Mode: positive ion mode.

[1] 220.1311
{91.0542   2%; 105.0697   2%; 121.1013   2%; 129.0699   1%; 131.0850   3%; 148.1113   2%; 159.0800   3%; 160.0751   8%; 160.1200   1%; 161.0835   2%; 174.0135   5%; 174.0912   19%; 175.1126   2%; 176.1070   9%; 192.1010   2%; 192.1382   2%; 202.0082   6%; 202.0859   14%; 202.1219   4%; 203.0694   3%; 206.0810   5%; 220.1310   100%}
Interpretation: The ion is C11H19NNaO2+. This ion alone may not settle the call. RT = 354 s

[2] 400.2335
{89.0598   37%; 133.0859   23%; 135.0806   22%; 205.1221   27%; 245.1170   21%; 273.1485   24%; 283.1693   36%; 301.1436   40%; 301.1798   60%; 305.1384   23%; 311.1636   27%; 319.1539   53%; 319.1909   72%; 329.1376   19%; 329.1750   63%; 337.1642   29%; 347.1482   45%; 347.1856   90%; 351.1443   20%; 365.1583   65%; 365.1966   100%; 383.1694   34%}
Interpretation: Ion C20H34NO7+, likely [M+NH4]+ of C20H30O7; structure open. RT = 358 s.
Peak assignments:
89.0598 = C4H9O2+
133.0859 = C6H13O3+
135.0806 = C9H11O+
205.1221 = C13H17O2+
273.1485 = C17H21O3+
283.1693 = C19H23O2+
301.1436 = C18H21O4+ (loss of C2H13NO3)
301.1798 = C19H25O3+ (loss of CH9NO4)
305.1384 = C17H21O5+ (loss of C3H13NO2)
311.1636 = C20H23O3+ (loss of H11NO4)
319.1539 = C18H23O5+ (loss of C2H11NO2)
319.1909 = C19H27O4+ (loss of CH7NO3)
329.1750 = C20H25O4+ (loss of H9NO3)
337.1642 = C18H25O6+ (loss of C2H9NO)
347.1856 = C20H27O5+ (loss of 2 H2O + NH3)
365.1966 = C20H29O6+ (loss of H2O + NH3)

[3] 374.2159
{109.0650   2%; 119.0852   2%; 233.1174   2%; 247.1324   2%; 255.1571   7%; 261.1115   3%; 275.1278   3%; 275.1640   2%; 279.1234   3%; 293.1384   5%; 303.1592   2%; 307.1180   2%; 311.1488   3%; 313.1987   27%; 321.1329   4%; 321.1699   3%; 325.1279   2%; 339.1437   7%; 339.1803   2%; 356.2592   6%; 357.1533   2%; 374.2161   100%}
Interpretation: Ion C16H33NNaO7+, likely [M+Na]+ of C16H33NO7; structure open. Class: Carboxylic acids and derivatives. This ion alone may not settle the call. RT = 347 s.
Peak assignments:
109.0650 = C7H9O+
119.0852 = C9H11+
233.1174 = C14H17O3+
247.1324 = C15H19O3+
255.1571 = C12H24NaO4+
313.1987 = C15H30NaO5+ (loss of CH3NO2)
374.2161 = C16H33NNaO7+ (precursor)

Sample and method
Source given for the study: environmental samples
Mass spectrometer: Q Exactive
Preparation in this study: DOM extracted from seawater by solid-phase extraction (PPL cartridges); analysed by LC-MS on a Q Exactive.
Sample metadata: material: coral reef seawater dissolved organic matter; method: Q Exactive LC-MS; extract: solid-phase extraction (PPL); setting: coral reef
Project: DOM - Curacao Coral Reef
